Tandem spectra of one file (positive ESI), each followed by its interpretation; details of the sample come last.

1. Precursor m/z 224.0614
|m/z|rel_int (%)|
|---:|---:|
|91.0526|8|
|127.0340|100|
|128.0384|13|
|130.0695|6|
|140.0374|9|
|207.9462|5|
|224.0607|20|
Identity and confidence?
[M+H]+ of C10H7F2N3O; best candidate, uncertain: 1-(2,4-difluorophenyl)-2-(1,2,4-triazol-1-yl)ethanone, O=C(Cn1cncn1)c1ccc(F)cc1F. (p = 0.53). Retention time: 196 s.
Chance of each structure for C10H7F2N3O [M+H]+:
1-(2,4-difluorophenyl)-2-(1,2,4-triazol-1-yl)ethanone, O=C(Cn1cncn1)c1ccc(F)cc1F, p=0.53
none of these, p=0.47
Annotated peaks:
91.0526: C7H7+
127.0340: C7H5F2+
224.0607: C10H8F2N3O+ precursor

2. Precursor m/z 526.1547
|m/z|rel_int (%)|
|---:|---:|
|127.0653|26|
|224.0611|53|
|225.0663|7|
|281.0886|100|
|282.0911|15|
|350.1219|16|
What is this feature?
Ion C22H23F3N5O7+, likely [M+H]+ of C22H22F3N5O7; structure open. (p = 0.86). Retention time: 220 s.
Chance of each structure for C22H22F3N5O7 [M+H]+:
CC(c1ncncc1F)C(Cn1cncn1)(OC1OC(C(=O)O)C(O)C(O)C1O)c1ccc(F)cc1F (in silico), p=0.18
none of these, p=0.82

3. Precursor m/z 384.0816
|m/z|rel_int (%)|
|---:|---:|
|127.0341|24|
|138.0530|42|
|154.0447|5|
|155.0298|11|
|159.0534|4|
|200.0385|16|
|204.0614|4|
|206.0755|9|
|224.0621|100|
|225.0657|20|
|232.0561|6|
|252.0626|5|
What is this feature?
[M+H]+ of C16H15F2N3O4S; best candidate, uncertain: Pantoprazole, COc1ccnc(CS(=O)c2nc3cc(OC(F)F)ccc3[nH]2)c1OC. Likely class: Benzimidazoles. (p = 0.66). Retention time: 228 s.
Chance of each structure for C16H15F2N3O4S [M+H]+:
Pantoprazole, COc1ccnc(CS(=O)c2nc3cc(OC(F)F)ccc3[nH]2)c1OC, p=0.66
COc1ccnc(CS(=O)c2nc3ccc(C(O)(F)F)cc3[nH]2)c1OC, p=0.06
COc1ccnc(CS(=O)n2cnc3cc(OC(F)F)ccc32)c1OC, p=0.03
none of these, p=0.25
Annotated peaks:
138.0530: C7H8NO2+
159.0534: C9H7N2O+

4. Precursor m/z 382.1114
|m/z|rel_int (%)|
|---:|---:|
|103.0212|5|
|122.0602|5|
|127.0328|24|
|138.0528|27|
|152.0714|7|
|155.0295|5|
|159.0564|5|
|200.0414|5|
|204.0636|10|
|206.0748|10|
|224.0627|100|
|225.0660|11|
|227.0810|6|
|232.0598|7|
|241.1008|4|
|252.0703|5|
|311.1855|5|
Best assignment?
Ion C16H15F3N5O3+, likely [M+H]+ of C16H14F3N5O3; structure open. Likely class: Benzene and substituted derivatives. (p = 0.84). Retention time: 230 s.
Annotated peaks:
127.0328: C7H5F2+
200.0414: C8H5F3N3+
241.1008: C13H15F2O2+

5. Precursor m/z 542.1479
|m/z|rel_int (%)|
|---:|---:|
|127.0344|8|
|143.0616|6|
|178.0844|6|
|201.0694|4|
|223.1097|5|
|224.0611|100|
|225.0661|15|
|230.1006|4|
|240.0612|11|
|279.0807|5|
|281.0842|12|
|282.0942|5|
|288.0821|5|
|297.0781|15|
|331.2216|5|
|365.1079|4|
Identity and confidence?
Ion C22H23F3N5O8+, likely [M+H]+ of C22H22F3N5O8; structure open. Likely class: Organooxygen compounds. (p = 0.76). Retention time: 233 s.
Chance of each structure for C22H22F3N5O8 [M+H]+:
CC(c1nc(OC2OC(C(=O)O)C(O)C(O)C2O)ncc1F)C(O)(Cn1cncn1)c1ccc(F)cc1F, p=0.29
CC(c1ncnc(OC2OC(C(=O)O)C(O)C(O)C2O)c1F)C(O)(Cn1cncn1)c1ccc(F)cc1F, p=0.22
none of these, p=0.49

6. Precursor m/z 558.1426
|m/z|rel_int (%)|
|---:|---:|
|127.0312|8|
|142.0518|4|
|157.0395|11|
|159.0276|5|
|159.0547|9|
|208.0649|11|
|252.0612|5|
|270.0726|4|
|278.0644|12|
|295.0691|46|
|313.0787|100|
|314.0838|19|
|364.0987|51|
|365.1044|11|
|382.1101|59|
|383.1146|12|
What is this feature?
Tentative composition C22H23F3N5O9+. (p = 0.53). Retention time: 236 s.
Annotated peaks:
382.1101: C16H15F3N5O3+

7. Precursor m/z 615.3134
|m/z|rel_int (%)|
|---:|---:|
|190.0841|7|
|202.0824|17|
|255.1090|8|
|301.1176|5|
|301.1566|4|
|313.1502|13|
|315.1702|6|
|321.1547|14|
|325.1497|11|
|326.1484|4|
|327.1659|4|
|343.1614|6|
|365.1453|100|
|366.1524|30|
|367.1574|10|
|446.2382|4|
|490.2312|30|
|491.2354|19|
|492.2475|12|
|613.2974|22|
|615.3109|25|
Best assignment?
[M+Na]+ of C33H44N4O6; best candidate, uncertain: Urobilinogen, CCC1=C(C)C(Cc2[nH]c(Cc3[nH]c(CC4NC(=O)C(C)=C4CC)c(C)c3CCC(=O)O)c(CCC(=O)O)c2C)NC1=O. Likely class: Tetrapyrroles and derivatives. (p = 0.60). Retention time: 250 s.
Chance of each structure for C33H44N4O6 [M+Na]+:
Urobilinogen, CCC1=C(C)C(Cc2[nH]c(Cc3[nH]c(CC4NC(=O)C(C)=C4CC)c(C)c3CCC(=O)O)c(CCC(=O)O)c2C)NC1=O, p=0.60
CCC1=C(C)C(Cc2[nH]c(Cc3[nH]c(CC4NC(=O)C(CC)=C4C)c(C)c3CCC(=O)O)c(CCC(=O)O)c2C)NC1=O, p=0.05
none of these, p=0.35

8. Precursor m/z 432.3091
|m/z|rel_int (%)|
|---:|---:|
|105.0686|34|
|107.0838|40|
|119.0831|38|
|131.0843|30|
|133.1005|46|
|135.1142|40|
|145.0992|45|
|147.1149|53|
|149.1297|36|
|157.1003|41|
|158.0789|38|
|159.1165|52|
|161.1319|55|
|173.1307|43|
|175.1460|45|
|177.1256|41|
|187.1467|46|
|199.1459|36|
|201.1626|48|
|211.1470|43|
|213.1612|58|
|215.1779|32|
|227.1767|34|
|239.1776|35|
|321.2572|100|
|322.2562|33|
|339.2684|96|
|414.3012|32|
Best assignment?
Tentative composition C26H42NO4+. (p = 0.71). Retention time: 259 s.
Chance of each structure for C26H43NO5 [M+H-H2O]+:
Glycoursodeoxycholic acid, CC(CCC(=O)NCC(=O)O)C1CCC2C3C(O)CC4CC(O)CCC4(C)C3CCC12C, p=0.08
Glycohyodeoxycholic acid, CC(CCC(=O)NCC(=O)O)C1CCC2C3CC(O)C4CC(O)CCC4(C)C3CCC12C, p=0.04
none of these, p=0.88
Annotated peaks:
105.0686: C8H9+
107.0838: C8H11+
119.0831: C9H11+
131.0843: C10H11+
133.1005: C10H13+
145.0992: C11H13+
147.1149: C11H15+
157.1003: C12H13+
158.0789: C7H12NO3+
159.1165: C12H15+
161.1319: C12H17+
173.1307: C13H17+
175.1460: C13H19+
177.1256: C12H17O+
187.1467: C14H19+
199.1459: C15H19+
201.1626: C15H21+
211.1470: C16H19+
213.1612: C16H21+
215.1779: C16H23+
227.1767: C17H23+
239.1776: C18H23+
321.2572: C24H33+
339.2684: C24H35O+
414.3012: C26H40NO3+

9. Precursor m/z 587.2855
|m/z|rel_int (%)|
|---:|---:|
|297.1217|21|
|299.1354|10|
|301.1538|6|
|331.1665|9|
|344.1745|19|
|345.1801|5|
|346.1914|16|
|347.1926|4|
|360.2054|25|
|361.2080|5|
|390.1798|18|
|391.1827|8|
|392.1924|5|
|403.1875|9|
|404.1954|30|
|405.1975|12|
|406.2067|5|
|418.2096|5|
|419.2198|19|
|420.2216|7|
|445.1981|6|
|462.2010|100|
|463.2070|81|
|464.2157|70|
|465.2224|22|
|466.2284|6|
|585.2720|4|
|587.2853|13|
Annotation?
Tentative composition C33H39N4O6+. Likely class: Tetrapyrroles and derivatives. (p = 0.74). Retention time: 283 s.
Chance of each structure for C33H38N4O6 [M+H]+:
C=CC1=C(C)C(=O)NC1=CC1=NC(=Cc2[nH]c(CC3NC(=O)C(CC)=C3C)c(C)c2CCC(=O)O)C(CCC(=O)O)=C1C (in silico), p=0.10
none of these, p=0.90
Annotated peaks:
297.1217: C17H17N2O3+
344.1745: C22H22N3O+
360.2054: C23H26N3O+
392.1924: C23H26N3O3+
445.1981: C28H29O5+
463.2070: C28H31O6+
587.2853: C33H39N4O6+ precursor

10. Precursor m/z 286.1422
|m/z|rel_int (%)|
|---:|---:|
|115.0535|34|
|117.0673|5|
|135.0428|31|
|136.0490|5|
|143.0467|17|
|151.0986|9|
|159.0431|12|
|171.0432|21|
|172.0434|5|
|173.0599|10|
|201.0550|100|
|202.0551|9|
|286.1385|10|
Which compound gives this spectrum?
Composition C17H20NO3+; not identified further. Likely class: Benzodioxoles. This scan alone may not settle the call. (p = 0.94). Retention time: 332 s.
Annotated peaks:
115.0535: C9H7+
135.0428: C8H7O2+
143.0467: C10H7O+
159.0431: C10H7O2+
171.0432: C11H7O2+
173.0599: C11H9O2+
201.0550: C12H9O3+

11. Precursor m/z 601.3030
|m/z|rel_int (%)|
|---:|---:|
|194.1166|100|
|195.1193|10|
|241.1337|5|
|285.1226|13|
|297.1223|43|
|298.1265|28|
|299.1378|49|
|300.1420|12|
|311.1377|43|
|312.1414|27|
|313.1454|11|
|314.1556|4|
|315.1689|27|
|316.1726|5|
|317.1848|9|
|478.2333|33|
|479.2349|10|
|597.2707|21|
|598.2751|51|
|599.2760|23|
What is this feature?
Ion C34H41N4O6+, likely [M+H]+ of C34H40N4O6; structure open. Likely class: Tetrapyrroles and derivatives. (p = 0.88). Retention time: 346 s.
Annotated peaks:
194.1166: C11H16NO2+
241.1337: C15H17N2O+
298.1265: C14H20NO6+
299.1378: C17H19N2O3+
312.1414: C15H22NO6+

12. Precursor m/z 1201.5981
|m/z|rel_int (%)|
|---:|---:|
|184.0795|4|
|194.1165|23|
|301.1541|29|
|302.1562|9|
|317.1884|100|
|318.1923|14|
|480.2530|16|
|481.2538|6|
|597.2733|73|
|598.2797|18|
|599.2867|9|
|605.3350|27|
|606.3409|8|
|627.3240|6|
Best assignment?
Ion C68H81N8O12+, likely [2M+H]+ of C34H40N4O6; structure open. Likely class: Tetrapyrroles and derivatives. Another ion of the same compound would help confirm this. (p = 0.83). Retention time: 349 s.
Annotated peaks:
194.1165: C11H16NO2+

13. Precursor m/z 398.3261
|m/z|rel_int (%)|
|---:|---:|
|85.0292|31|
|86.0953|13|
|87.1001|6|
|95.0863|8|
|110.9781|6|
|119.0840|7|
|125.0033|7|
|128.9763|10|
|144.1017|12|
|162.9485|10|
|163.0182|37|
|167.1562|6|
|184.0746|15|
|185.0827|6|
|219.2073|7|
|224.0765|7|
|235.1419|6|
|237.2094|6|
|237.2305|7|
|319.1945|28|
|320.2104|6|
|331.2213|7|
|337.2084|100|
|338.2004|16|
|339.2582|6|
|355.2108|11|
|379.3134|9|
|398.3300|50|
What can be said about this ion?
Composition C23H44NO4+; not identified further. This scan alone may not settle the call. Retention time: 378 s.

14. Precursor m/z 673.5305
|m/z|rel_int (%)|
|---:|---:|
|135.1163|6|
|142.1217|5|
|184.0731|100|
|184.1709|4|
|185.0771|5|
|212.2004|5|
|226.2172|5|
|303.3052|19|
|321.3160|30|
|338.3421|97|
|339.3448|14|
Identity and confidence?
Tentative composition C37H74N2O6P+. (p = 0.69). Retention time: 545 s.
Annotated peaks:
135.1163: C10H15+
142.1217: C8H16NO+
212.2004: C13H26NO+
226.2172: C14H28NO+
303.3052: C22H39+
321.3160: C22H41O+
338.3421: C22H44NO+

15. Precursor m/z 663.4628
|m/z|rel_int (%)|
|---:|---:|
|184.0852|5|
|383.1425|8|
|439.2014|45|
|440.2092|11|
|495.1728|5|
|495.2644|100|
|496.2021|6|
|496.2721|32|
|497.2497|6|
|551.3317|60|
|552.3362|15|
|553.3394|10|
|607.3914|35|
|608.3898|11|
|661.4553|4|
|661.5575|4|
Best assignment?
[M+H]+ of C42H63O4P, probably Tris(2,4-di-tert-butylphenyl)phosphate, CC(C)(C)c1ccc(OP(=O)(Oc2ccc(C(C)(C)C)cc2C(C)(C)C)Oc2ccc(C(C)(C)C)cc2C(C)(C)C)c(C(C)(C)C)c1. Likely class: Organic phosphoric acids and derivatives. (p = 0.83). Retention time: 638 s.
Chance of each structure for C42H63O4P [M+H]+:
Tris(2,4-di-tert-butylphenyl)phosphate, CC(C)(C)c1ccc(OP(=O)(Oc2ccc(C(C)(C)C)cc2C(C)(C)C)Oc2ccc(C(C)(C)C)cc2C(C)(C)C)c(C(C)(C)C)c1, p=0.83
none of these, p=0.17
Annotated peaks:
383.1425: C22H24O4P+
439.2014: C26H32O4P+
495.2644: C30H40O4P+
551.3317: C34H48O4P+
553.3394: C34H50O4P+
607.3914: C38H56O4P+

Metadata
Organism: Homo sapiens
MS platform: maXis
Run details: material: plasma
Title: S aureus infection biomarkers
Repository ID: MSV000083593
